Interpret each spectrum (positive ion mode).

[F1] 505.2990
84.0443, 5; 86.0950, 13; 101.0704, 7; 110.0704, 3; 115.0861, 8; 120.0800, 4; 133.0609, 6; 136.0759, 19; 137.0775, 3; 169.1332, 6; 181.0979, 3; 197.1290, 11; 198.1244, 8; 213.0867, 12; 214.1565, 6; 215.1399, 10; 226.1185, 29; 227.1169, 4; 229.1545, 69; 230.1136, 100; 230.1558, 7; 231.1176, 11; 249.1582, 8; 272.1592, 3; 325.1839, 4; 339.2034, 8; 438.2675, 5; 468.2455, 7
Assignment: Ion formula probably C26H41N4O6+. Retention 2.6 min.
Peaks: 325.1839 = C15H25N4O4+ loss of C11H16O2; 249.1582 = C14H21N2O2+; 230.1136 = C9H16N3O4+; 229.1545 = C11H21N2O3+; 226.1185 = C10H16N3O3+; 213.0867 = C9H13N2O4+; 197.1290 = C10H17N2O2+; 169.1332 = C9H17N2O+; 136.0759 = C8H10NO+; 133.0609 = C4H9N2O3+; 115.0861 = C5H11N2O+; 101.0704 = C4H9N2O+; 86.0950 = C5H12N+; 84.0443 = C4H6NO+

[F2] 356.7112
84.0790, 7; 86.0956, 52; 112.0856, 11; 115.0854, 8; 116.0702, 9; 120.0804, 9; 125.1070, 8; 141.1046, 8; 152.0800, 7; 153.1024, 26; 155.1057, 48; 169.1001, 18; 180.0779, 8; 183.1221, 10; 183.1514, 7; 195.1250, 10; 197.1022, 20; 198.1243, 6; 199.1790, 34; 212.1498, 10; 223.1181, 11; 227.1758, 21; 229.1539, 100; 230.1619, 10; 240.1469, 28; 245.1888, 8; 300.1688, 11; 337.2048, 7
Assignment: Low-mass fragments fit 153.1024 C8H13N2O+, 125.1070 C7H13N2+, 116.0702 C5H10NO2+, 115.0854 C5H11N2O+, 86.0956 C5H12N+. Retention 2.6 min.

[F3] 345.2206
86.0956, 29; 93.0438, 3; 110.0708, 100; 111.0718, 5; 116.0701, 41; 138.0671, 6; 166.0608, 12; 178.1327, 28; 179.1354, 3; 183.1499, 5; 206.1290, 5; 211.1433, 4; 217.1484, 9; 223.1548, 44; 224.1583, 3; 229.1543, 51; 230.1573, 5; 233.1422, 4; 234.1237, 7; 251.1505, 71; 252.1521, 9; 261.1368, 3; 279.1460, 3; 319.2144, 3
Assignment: Likely magnesium adduct ion: MgC13H34N2O5Na+. Retention 2.6 min.

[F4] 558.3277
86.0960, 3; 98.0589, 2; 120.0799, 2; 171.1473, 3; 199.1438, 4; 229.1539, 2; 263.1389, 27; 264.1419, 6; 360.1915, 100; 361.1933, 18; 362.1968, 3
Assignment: [M+H]+ of C29H43N5O6; probably CC(C)C(N)C(=O)NC(C(=O)N1CCCC1C(=O)N1CCCC1C(=O)NC(Cc1ccccc1)C(=O)O)C(C)C or a near isomer. Retention 2.7 min.
Ranked candidates for C29H43N5O6 [M+H]+: 78% CC(C)C(N)C(=O)NC(C(=O)N1CCCC1C(=O)N1CCCC1C(=O)NC(Cc1ccccc1)C(=O)O)C(C)C; 22% not listed
Peaks: 360.1915 = C19H26N3O4+ loss of C10H18N2O2; 263.1389 = C14H19N2O3+

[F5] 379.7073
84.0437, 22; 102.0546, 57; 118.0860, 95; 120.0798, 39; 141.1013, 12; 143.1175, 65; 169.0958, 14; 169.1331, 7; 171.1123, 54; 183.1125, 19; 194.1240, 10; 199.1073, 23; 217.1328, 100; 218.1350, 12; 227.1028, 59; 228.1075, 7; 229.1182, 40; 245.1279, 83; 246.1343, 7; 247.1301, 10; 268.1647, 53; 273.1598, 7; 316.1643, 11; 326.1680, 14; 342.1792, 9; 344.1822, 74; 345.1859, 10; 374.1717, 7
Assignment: Low-mass fragments fit 118.0860 C5H12NO2+, 102.0546 C4H8NO2+, 84.0437 C4H6NO+. Retention 2.7 min.

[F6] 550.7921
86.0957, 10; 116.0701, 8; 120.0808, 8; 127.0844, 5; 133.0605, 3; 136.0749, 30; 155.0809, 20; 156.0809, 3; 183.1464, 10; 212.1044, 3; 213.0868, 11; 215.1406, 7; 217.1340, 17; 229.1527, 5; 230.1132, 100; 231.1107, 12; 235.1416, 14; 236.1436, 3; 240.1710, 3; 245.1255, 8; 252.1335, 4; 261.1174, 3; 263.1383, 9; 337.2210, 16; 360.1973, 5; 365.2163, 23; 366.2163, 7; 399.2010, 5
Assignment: Low-mass fragments fit 116.0701 C5H10NO2+, 86.0957 C5H12N+. Retention 2.7 min.

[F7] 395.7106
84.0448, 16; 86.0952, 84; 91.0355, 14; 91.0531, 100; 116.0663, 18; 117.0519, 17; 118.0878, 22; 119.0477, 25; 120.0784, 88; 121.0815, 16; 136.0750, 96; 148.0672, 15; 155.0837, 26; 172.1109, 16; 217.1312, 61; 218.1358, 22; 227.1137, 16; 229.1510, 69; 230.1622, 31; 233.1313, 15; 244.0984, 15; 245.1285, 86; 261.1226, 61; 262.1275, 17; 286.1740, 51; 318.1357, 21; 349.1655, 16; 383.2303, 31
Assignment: Low-mass fragments fit 86.0952 C5H12N+, 84.0448 C4H6NO+. Retention 2.8 min.

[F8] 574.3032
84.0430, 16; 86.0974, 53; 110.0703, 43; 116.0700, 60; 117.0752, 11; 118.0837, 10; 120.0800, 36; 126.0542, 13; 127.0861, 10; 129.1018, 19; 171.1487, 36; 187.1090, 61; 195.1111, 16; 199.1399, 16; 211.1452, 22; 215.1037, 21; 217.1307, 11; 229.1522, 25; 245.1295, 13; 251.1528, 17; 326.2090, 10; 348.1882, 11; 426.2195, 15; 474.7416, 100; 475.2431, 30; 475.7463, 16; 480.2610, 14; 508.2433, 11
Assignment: Ion formula probably C31H44NO9+. This spectrum alone may not be enough to confirm it. Much of the strong signal is not assigned to this ion. Retention 2.8 min.

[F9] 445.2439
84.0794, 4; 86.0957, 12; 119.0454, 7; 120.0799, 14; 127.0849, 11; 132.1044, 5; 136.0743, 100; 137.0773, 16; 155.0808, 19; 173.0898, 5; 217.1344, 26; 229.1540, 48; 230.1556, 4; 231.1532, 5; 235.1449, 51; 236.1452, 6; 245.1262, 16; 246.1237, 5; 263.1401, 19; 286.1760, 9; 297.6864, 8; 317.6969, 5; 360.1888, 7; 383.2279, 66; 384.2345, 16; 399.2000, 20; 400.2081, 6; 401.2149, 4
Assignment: Losses from the precursor: C2H6O to 399.2000. Low-mass fragments fit 86.0957 C5H12N+. Formula candidates: C23H33N4O5+ (92% of fragment height). Retention 2.8 min.

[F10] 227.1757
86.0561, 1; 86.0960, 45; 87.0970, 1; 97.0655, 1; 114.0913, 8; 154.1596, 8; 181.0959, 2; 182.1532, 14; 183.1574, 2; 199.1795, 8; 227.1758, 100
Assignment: [M+H]+ of C12H22N2O2; a weak lead is Cyclo(L-leucyl-leucyl), CC(C)CC1NC(=O)C(CC(C)C)NC1=O or something close to it. Retention 2.8 min.
Ranked candidates for C12H22N2O2 [M+H]+: 50% Cyclo(L-leucyl-leucyl), CC(C)CC1NC(=O)C(CC(C)C)NC1=O; 4% Cyclo-(Leu-Ile), CCC(C)C1N=C(O)C(CC(C)C)N=C1O; 46% not listed
Peaks: 227.1758 = precursor; 199.1795 = C11H23N2O+ loss of CO; 182.1532 = C11H20NO+ loss of CH3NO; 154.1596 = C10H20N+ loss of C2H3NO2; 114.0913 = C6H12NO+ loss of C6H11NO; 86.0960 = C5H12N+ loss of C7H11NO2

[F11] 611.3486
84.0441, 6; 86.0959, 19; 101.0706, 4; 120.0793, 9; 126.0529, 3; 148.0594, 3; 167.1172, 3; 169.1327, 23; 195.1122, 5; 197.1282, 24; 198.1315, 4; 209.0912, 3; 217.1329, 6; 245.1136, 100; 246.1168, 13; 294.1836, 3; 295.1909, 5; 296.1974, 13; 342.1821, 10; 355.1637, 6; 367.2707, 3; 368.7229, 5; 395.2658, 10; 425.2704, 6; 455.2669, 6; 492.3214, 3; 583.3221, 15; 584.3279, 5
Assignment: Low-mass fragments fit 86.0959 C5H12N+, 84.0441 C4H6NO+. Retention 2.8 min.

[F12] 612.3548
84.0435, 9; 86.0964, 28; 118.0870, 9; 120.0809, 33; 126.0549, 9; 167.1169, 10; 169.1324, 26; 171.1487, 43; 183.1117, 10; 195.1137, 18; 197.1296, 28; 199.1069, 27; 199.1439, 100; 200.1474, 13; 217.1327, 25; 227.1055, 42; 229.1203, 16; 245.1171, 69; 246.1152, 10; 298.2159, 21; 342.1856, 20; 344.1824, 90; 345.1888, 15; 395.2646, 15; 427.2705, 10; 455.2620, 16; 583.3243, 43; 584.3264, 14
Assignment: Low-mass fragments fit 118.0870 C5H12NO2+, 86.0964 C5H12N+. Retention 2.9 min.

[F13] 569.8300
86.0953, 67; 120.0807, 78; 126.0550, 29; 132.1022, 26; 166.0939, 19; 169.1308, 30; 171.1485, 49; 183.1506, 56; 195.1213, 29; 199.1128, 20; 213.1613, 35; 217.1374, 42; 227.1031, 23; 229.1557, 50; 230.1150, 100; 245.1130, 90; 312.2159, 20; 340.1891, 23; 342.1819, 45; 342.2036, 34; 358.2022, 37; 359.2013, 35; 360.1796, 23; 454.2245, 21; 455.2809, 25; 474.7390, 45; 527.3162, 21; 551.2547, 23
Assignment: Low-mass fragments fit 132.1022 C6H14NO2+, 86.0953 C5H12N+. Retention 2.9 min.

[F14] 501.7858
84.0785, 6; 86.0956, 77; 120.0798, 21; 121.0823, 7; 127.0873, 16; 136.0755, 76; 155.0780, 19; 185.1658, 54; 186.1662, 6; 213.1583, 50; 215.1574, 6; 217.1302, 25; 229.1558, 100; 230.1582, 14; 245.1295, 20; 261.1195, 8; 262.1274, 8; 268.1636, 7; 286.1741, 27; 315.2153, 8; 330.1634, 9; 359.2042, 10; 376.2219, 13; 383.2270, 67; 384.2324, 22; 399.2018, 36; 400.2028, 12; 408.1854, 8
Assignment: Low-mass fragments fit 127.0873 C6H11N2O+, 86.0956 C5H12N+. Retention 2.9 min.

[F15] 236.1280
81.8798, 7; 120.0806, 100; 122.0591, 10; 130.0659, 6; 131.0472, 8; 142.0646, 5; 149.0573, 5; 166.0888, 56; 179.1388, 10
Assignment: Phe-C4:0, CCCC(=O)NC(Cc1ccccc1)C(=O)O or a close isomer (C13H17NO3, [M+H]+). Class: Carboxylic acids and derivatives. A better scan would help confirm this. Retention 2.9 min.
Ranked candidates for C13H17NO3 [M+H]+: 20% Phe-C4:0, CCCC(=O)NC(Cc1ccccc1)C(=O)O; 7% 2-(2-methylpropanoylamino)-3-phenylpropanoic acid, CC(C)C(=O)NC(Cc1ccccc1)C(=O)O; 73% not listed
Peaks: 142.0646 = C10H8N+ loss of C3H10O3; 122.0591 = C7H8NO+ loss of C6H10O2

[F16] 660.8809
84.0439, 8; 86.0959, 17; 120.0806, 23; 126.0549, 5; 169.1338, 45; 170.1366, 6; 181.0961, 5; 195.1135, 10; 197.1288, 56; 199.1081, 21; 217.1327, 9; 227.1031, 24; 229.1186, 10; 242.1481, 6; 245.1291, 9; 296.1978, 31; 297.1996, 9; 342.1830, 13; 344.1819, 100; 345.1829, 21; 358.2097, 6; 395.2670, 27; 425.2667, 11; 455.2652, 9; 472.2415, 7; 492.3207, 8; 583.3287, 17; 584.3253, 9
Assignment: Low-mass fragments fit 169.1338 C9H17N2O+, 86.0959 C5H12N+, 84.0439 C4H6NO+. Retention 2.9 min.

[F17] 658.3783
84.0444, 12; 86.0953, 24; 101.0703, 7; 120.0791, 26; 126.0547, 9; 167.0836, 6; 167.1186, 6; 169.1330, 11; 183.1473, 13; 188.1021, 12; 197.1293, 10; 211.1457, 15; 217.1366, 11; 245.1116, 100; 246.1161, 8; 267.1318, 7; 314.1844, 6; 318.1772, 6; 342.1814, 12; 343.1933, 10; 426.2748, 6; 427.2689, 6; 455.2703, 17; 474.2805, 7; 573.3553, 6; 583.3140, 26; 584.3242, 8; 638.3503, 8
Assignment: Low-mass fragments fit 101.0703 C4H9N2O+, 86.0953 C5H12N+, 84.0444 C4H6NO+. Retention 2.9 min.

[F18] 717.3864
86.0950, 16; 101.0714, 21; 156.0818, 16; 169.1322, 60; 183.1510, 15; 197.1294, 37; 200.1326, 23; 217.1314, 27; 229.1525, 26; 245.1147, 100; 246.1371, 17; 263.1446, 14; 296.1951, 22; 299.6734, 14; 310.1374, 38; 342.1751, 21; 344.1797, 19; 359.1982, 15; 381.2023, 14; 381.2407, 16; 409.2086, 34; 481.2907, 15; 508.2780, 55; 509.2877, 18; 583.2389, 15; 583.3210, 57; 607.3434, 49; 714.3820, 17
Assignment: Low-mass fragments fit 101.0714 C4H9N2O+, 86.0950 C5H12N+. Retention 3.0 min.

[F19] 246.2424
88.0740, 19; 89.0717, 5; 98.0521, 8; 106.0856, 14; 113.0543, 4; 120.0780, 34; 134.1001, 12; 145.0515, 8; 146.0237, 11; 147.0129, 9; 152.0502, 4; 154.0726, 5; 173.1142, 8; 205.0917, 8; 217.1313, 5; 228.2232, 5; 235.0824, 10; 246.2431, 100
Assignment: Ion formula probably C14H32NO2+. Retention 3.0 min.

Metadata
Species named by the depositors: Homo sapiens
Acquired on: maXis
Material: culture supernatant
Strain: Citrobacter freundii 4 7 47CFAA
Medium: reinforced clostridial medium
Method: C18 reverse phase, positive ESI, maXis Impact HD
Setting: aerobic
Extract: SPE, 100% methanol elution
Data set: HMP cultures full set
Tags: bacteria, cultures, gut
